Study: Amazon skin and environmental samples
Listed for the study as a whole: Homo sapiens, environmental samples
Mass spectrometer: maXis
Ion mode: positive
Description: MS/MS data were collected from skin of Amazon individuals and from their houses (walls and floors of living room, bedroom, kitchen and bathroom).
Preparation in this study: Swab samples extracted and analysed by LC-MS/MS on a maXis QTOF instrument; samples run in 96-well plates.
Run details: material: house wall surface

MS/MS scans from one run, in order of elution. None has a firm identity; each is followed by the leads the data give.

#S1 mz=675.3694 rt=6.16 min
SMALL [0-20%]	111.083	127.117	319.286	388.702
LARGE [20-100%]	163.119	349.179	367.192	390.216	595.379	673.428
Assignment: Best ion formula, uncertain: C35H56NaO11+. This ion alone may not settle the call.

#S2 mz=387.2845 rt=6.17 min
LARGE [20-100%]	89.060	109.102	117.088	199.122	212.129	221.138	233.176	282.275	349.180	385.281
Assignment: Fragments with one fitting formula: 109.102 C8H13+, 89.060 C4H9O2+.

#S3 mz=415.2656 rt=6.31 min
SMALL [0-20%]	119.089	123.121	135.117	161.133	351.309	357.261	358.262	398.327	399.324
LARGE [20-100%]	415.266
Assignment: Fragments with one fitting formula: 161.133 C12H17+, 135.117 C10H15+.

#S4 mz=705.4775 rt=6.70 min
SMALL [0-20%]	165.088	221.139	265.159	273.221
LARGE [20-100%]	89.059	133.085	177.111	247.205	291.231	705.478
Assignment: Best ion formula, uncertain: C37H69O12+. Estimated probability 0.67.
Chance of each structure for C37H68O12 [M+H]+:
- CCCCCCCCCc1ccc(OCCOCCOCCOCCOCCOCCOCCOCCOCCOCCOCCO)cc1: 0.34
- CCCCCCC(C)(C)c1ccc(OCCOCCOCCOCCOCCOCCOCCOCCOCCOCCOCCO)cc1: 0.10
- something else: 0.56
Peaks:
- 705.478 = C37H69O12+ precursor
- 291.231 = C19H31O2+
- 273.221 = C19H29O+
- 265.159 = C19H21O+
- 247.205 = C17H27O+
- 221.139 = C10H21O5+
- 177.111 = C8H17O4+
- 133.085 = C6H13O3+
- 89.059 = C4H9O2+

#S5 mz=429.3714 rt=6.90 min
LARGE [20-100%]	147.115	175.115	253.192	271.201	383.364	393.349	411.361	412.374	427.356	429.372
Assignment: Best ion formula, uncertain: C29H49O2+. This scan alone may not settle the call.

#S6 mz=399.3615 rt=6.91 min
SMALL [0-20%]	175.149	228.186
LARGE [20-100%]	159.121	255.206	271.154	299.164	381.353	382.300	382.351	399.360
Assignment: Best ion formula, uncertain: C28H47O+.

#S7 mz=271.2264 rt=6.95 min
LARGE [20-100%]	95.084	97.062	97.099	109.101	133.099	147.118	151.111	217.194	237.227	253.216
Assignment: Composition C16H31O3+; not identified further. Much of the strong signal is not assigned to this ion.

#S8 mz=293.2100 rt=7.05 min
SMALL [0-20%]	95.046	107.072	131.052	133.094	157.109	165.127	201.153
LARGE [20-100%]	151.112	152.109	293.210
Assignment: Composition C18H29O3+; not identified further. This scan alone may not settle the call. Much of the strong signal is not assigned to this ion.

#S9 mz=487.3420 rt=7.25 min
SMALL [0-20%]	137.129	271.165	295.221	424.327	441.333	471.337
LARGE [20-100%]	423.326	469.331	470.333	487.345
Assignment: Ion C30H47O5+, likely [M+H]+ of C30H46O5; structure open. Estimated probability 0.79.
Chance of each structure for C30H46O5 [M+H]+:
- Quillaic acid, CC1(C)CCC2(C(=O)O)C(O)CC3(C)C(=CCC4C5(C)CCC(O)C(C)(C=O)C5CCC43C)C2C1: 0.10
- 2-Oxopomolic acid, CC1CCC2(C(=O)O)CCC3(C)C(=CCC4C5(C)CC(=O)C(O)C(C)(C)C5CCC43C)C2C1(C)O: 0.03
- CC1CCC2(C(=O)O)CCC3(C)C(=CCC4C5(C)CC(=O)C(O)C(C)(CO)C5CCC43C)C2C1C: 0.03
- something else: 0.84
Peaks:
- 487.345 = C30H47O5+ precursor
- 469.331 = C30H45O4+
- 423.326 = C29H43O2+

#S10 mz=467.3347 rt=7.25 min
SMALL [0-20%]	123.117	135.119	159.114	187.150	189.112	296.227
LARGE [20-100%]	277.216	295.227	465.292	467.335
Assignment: Fragments with one fitting formula: 123.117 C9H15+.

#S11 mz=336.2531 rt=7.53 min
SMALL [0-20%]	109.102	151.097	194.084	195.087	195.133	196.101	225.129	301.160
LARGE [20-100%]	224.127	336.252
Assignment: Ion C20H34NO3+, likely [M+H]+ of C20H33NO3; structure open. Estimated probability 0.74.
Peaks:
- 336.252 = C20H34NO3+ precursor
- 224.127 = C12H18NO3+
- 109.102 = C8H13+

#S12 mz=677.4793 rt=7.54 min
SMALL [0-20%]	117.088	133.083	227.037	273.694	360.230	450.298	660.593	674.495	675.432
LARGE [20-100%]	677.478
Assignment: Best ion formula, uncertain: C34H70NaO11+. This ion alone may not settle the call.

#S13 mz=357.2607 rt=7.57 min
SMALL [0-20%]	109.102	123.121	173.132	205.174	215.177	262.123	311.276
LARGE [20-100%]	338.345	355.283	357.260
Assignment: Fragments with one fitting formula: 173.132 C13H17+, 109.102 C8H13+.

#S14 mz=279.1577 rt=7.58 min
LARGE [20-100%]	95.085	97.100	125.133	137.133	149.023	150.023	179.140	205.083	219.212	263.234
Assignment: Best ion formula, uncertain: C16H23O4+. This scan alone may not settle the call. Much of the strong signal is not assigned to this ion.

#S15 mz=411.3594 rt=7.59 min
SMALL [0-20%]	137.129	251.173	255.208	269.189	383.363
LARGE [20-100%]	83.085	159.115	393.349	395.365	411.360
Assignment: Neutral losses: H2O to 393.349, CO to 383.363. Ranked ion formulas (unconfirmed): C24H47N2O3+, score 0.82. If right, neutral C24H46N2O3, [M+H]+. If C24H47N2O3+: fragments: 393.349 C24H45N2O2+, 383.363 C23H47N2O2+, 83.085 C6H11+.

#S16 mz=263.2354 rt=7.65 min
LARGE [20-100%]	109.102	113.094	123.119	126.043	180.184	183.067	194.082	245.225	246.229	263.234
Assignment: Neutral losses: H2O to 245.225.

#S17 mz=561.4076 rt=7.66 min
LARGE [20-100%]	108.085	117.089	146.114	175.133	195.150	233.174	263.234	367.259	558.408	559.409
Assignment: No annotation.

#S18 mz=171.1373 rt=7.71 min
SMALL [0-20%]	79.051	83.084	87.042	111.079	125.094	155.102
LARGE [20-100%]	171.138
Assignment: Composition C10H19O2+; not identified further. This scan alone may not settle the call.

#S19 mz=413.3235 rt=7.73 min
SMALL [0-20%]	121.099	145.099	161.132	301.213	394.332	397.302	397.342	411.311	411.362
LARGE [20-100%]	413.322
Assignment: Best ion formula, uncertain: C22H46NaO5+. This ion alone may not settle the call.

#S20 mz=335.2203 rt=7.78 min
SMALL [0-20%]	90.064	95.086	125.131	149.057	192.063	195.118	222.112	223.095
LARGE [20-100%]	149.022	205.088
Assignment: Composition C20H31O4+; not identified further. This scan alone may not settle the call.

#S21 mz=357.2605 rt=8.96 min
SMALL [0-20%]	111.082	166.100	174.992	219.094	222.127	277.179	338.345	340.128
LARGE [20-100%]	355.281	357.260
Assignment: No annotation.

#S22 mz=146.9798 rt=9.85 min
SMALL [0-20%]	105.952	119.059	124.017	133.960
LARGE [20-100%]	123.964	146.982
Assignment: Reads as inorganic or metal-containing ion. Estimated probability 0.80.
